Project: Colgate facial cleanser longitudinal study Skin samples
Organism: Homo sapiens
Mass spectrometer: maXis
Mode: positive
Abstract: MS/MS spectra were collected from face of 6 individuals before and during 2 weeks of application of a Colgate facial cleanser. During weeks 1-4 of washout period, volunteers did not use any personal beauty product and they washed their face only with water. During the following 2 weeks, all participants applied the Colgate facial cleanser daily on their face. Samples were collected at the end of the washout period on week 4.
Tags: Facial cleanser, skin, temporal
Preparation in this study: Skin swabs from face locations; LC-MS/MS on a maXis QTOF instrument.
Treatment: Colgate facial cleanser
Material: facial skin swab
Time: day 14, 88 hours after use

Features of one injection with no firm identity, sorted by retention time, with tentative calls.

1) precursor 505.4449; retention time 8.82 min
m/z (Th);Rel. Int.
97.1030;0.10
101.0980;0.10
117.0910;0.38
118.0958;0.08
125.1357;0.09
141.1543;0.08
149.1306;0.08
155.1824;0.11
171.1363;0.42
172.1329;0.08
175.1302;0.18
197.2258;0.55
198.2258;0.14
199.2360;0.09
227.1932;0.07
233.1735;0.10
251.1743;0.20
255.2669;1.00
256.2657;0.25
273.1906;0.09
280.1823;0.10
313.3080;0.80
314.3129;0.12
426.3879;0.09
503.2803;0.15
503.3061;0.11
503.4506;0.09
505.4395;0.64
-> Ranked ion formulas (unconfirmed): C29H61O6+ (46% of fragment height). Top candidate: [M+H]+ of C29H60O6. If C29H61O6+: fragment formulas: 313.3080 C20H41O2+, 255.2669 C17H35O+, 197.2258 C14H29+. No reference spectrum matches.

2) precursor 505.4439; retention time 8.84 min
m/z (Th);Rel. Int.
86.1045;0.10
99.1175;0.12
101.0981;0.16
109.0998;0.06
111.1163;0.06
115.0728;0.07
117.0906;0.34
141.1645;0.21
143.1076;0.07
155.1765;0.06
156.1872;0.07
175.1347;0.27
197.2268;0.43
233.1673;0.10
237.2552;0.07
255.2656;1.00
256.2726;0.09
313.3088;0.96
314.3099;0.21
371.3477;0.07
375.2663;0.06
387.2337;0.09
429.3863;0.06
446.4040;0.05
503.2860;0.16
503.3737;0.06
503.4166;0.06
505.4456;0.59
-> By mass alone: 143.1076 C8H15O2+, 141.1645 C10H21+, 111.1163 C8H15+, 99.1175 C7H15+. No formula scored well. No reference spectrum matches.

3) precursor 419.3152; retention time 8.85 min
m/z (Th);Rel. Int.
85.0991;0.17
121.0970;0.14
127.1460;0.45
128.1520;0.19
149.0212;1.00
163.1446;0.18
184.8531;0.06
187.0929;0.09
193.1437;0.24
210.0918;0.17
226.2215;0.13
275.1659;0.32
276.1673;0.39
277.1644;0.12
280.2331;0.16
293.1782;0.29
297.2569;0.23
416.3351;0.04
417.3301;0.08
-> The ion is C26H43O4+. A better scan would help confirm this. Much of the strong signal is not assigned to this ion.

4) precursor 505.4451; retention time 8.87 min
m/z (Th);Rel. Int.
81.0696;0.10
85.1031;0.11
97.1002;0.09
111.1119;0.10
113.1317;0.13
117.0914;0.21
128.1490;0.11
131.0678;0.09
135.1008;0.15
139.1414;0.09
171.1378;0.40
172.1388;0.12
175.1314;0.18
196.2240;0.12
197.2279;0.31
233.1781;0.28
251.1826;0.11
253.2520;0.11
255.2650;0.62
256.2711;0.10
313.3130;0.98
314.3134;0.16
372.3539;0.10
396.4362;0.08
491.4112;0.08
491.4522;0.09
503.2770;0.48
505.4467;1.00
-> Ion formula probably C29H61O6+. A better scan would help confirm this.

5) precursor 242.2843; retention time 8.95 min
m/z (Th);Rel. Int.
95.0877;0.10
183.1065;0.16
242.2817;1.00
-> Ion formula probably C16H36N+. A better scan would help confirm this.

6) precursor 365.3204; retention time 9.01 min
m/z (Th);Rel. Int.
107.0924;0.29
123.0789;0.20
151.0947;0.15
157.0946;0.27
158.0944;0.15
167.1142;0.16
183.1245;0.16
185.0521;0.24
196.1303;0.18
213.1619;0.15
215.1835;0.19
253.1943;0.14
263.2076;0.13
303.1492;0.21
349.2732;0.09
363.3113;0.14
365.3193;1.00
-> Ion formula probably C27H41+. A better scan would help confirm this.

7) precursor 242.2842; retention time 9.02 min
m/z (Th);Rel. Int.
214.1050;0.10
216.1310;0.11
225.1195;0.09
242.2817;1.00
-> The ion is C16H36N+.

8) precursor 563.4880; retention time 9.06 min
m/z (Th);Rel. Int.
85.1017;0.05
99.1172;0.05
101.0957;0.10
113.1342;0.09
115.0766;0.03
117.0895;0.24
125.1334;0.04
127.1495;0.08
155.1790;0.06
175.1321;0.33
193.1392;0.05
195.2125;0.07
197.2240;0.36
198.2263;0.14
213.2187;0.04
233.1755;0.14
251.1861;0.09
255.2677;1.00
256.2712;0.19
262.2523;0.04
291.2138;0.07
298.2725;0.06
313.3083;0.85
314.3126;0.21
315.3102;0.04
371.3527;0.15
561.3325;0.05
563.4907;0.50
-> Likely formula C32H66O7 ([M+H]+, ion C32H67O7+). Likely class: Organooxygen compounds. A better scan would help confirm this.
Ranked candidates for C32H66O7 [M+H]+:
  CCCCCCCCCCCCCCOCC(C)OCC(C)OCC(C)OCC(C)OCC(C)OCC(C)O (in silico) 13%
  something else 87%

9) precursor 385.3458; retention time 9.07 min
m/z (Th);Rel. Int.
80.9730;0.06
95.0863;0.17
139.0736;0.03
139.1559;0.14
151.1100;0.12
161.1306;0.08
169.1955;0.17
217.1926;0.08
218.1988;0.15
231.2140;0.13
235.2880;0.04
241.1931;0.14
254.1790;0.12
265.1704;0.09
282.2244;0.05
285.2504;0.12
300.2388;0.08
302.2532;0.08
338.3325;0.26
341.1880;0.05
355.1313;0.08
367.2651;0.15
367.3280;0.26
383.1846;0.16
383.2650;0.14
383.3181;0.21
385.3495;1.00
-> Fragments: 169.1955 C12H25+, 95.0863 C7H11+. Ion formula probably C27H45O+.

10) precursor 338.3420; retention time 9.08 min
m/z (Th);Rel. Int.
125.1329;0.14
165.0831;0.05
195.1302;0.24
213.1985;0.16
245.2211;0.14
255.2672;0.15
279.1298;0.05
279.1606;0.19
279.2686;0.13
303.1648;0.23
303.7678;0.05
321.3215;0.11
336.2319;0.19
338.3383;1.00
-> Mass differences fit C3H9N to 279.2686. Ion formula probably C22H44NO+. A better scan would help confirm this.

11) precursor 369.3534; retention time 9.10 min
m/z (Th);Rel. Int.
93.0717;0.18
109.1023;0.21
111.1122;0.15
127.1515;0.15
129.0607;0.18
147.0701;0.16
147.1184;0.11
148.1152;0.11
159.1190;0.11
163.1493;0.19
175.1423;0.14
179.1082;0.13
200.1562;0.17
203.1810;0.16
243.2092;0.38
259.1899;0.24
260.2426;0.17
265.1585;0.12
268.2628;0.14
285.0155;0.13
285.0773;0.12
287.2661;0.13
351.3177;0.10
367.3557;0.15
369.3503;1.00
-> Ion formula probably C27H45+. A better scan would help confirm this.

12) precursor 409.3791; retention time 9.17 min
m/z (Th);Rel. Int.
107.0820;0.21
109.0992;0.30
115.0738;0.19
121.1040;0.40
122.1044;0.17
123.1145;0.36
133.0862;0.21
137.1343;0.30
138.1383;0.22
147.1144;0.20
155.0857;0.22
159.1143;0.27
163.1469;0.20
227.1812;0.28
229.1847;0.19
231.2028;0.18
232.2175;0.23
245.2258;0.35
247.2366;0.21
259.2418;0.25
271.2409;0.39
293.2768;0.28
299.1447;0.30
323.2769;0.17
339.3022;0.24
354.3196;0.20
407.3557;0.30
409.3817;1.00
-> Ion formula probably C30H49+. A better scan would help confirm this. Much of the strong signal is not assigned to this ion.

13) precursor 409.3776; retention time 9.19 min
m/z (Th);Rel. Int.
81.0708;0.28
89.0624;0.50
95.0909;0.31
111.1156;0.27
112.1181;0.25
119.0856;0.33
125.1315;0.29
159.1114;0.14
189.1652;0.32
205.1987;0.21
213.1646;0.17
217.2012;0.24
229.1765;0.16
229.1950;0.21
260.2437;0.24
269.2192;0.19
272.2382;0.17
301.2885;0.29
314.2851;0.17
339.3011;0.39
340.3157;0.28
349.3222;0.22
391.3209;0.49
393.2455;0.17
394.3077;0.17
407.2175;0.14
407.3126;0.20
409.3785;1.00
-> By mass alone: 125.1315 C9H17+, 119.0856 C9H11+, 111.1156 C8H15+, 81.0708 C6H9+. No formula scored well. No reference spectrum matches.

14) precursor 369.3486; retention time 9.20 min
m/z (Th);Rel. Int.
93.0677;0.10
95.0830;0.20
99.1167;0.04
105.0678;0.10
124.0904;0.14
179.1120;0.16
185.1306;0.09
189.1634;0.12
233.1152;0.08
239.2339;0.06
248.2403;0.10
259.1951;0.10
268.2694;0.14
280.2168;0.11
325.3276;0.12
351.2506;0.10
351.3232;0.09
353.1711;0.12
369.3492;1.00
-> Ion formula probably C27H45+. A better scan would help confirm this.

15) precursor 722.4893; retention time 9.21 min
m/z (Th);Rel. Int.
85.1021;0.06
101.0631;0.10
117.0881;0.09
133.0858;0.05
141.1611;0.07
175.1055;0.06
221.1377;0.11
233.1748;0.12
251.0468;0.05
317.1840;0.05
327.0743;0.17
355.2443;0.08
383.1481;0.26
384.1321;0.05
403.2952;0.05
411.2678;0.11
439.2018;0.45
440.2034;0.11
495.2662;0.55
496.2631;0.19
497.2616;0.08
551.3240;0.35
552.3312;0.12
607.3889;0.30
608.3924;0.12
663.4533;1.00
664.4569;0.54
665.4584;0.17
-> Main product ions: 663.4533 C42H64O4P+, 607.3889 C38H56O4P+, 551.3240 C34H48O4P+, 496.2631 C29H39NO4P+, 495.2662 C30H40O4P+, 439.2018 C26H32O4P+. Ion formula probably C44H69NO5P+.

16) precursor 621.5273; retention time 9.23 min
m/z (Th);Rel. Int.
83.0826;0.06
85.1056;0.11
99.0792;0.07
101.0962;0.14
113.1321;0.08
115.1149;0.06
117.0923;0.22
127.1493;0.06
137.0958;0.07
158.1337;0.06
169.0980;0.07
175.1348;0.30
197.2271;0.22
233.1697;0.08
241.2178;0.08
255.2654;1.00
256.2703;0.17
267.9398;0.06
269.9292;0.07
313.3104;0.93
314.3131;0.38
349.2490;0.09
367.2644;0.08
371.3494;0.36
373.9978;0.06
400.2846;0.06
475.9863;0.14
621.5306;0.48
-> Ion formula probably C35H73O8+. A better scan would help confirm this.

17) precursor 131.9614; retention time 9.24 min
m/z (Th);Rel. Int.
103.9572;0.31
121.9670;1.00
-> Likely inorganic or metal-containing ion.

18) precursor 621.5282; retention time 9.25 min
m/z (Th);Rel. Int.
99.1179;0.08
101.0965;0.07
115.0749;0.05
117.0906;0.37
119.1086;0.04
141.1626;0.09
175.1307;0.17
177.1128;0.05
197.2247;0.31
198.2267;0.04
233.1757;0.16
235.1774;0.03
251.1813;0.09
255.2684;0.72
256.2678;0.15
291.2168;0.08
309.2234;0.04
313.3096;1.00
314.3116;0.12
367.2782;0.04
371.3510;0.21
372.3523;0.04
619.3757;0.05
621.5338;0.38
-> Fragment formulas: 371.3510 C23H47O3+, 313.3096 C20H41O2+, 255.2684 C17H35O+, 233.1757 C12H25O4+, 197.2247 C14H29+, 117.0906 C6H13O2+. Likely formula C35H72O8 ([M+H]+, ion C35H73O8+). Likely class: Organooxygen compounds.
Ranked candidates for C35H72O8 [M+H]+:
  CCCCCCCCCCCCCCOCC(C)OCC(C)OCC(C)OCC(C)OCC(C)OCC(C)OCC(C)O (in silico) 14%
  something else 86%

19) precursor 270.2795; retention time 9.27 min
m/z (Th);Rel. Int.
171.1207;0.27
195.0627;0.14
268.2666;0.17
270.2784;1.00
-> Ion formula probably C17H36NO+. A better scan would help confirm this.
